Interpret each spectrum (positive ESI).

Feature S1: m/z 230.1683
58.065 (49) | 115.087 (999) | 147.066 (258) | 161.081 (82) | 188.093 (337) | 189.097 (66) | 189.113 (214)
The ion is C10H21N4O2+. The selected precursor is its M+1 isotope peak. (p = 0.91). tR 522 s.

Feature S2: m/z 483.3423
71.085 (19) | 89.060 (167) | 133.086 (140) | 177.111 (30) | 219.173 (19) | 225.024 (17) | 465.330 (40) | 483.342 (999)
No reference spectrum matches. No confident formula. By mass alone: 133.086 C6H13O3+, 89.060 C4H9O2+, 71.085 C5H11+. Possible markers: 133.086 (polyethylene glycol unit), 89.060 (polyethylene glycol unit). tR 516 s.

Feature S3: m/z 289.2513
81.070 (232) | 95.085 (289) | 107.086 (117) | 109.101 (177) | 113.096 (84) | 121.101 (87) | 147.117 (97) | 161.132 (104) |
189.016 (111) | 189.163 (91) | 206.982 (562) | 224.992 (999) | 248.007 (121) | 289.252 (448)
The ion is C20H33O+. Some main peaks are unassigned, so the spectrum may be mixed. tR 479 s.

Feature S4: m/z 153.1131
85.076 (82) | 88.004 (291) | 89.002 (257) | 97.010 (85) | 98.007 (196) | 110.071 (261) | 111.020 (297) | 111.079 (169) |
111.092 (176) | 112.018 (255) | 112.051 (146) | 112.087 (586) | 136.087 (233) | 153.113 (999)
Best ion formula, uncertain: C7H13N4+. tR 713 s.

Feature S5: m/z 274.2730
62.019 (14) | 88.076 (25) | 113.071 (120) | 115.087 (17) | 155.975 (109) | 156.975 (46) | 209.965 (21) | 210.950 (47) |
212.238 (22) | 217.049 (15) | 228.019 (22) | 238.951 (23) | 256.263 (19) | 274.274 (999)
The ion is C16H36NO2+. tR 730 s.

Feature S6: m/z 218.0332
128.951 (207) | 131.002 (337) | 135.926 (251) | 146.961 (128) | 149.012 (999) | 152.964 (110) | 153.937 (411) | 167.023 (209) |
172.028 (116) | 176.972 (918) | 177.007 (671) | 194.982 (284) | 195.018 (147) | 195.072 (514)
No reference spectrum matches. No confident formula. Precursor loses CH2O2 to 172.028. tR 751 s.

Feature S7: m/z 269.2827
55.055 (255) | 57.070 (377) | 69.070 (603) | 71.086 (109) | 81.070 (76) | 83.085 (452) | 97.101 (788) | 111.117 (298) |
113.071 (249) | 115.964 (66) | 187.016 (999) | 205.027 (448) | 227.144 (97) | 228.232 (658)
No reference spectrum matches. No confident formula. By mass alone: 111.117 C8H15+, 97.101 C7H13+, 83.085 C6H11+, 71.086 C5H11+, 69.070 C5H9+, 57.070 C4H9+, 55.055 C4H7+. tR 479 s.

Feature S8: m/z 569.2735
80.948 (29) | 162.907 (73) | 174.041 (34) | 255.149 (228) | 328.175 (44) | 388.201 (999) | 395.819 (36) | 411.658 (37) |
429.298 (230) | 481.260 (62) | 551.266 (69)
Best ion formula, uncertain: C33H37N4O5+. Another ion of the same compound would help confirm this. (p = 0.53). tR 477 s.
Peak assignments: 551.266 C33H35N4O4+ (loss of H2O); 481.260 C30H33N4O2+ (loss of C3H4O3); 388.201 C24H26N3O2+; 255.149 C16H19N2O+

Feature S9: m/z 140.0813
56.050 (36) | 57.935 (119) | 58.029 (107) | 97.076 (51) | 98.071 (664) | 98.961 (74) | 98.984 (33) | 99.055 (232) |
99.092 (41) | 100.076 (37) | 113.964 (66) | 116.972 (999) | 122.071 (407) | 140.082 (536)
Ion C6H10N3O+, likely [M+H]+ of C6H9N3O; structure open. (p = 0.83). tR 499 s.
Peak assignments: 140.082 precursor; 122.071 C6H8N3+ (loss of H2O); 99.055 C4H7N2O+ (loss of C2H3N); 98.071 C4H8N3+ (loss of C2H2O); 97.076 C5H9N2+ (loss of HNCO); 58.029 C2H4NO+ (loss of C4H6N2)

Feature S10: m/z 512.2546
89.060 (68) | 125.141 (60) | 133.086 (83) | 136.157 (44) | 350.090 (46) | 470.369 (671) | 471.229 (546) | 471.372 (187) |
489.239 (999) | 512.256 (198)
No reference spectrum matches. No confident formula. By mass alone: 133.086 C6H13O3+, 89.060 C4H9O2+. tR 505 s.

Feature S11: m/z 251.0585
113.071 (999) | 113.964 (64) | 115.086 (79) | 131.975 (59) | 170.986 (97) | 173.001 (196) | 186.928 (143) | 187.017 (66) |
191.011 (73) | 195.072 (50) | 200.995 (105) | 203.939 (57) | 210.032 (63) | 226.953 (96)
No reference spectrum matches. No confident formula. By mass alone: 113.071 C5H9N2O+. tR 768 s.

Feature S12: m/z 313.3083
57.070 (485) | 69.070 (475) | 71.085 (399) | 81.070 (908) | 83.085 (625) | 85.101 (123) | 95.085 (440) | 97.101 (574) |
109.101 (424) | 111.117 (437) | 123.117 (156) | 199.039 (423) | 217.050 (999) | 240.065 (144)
Ion C20H41O2+, likely [M+H]+ of C20H40O2; structure open. (p = 0.74). tR 482 s.
Peak assignments: 123.117 C9H15+; 111.117 C8H15+; 109.101 C8H13+; 97.101 C7H13+; 95.085 C7H11+; 85.101 C6H13+; 83.085 C6H11+; 81.070 C6H9+; 71.085 C5H11+; 69.070 C5H9+; 57.070 C4H9+

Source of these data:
Organism or sample type: Mandrillus sphinx
Acquired on: Q Exactive
Extract: 50% methanol
Method: LC-MS/MS, Q Exactive, DDA
Material: feces
Project: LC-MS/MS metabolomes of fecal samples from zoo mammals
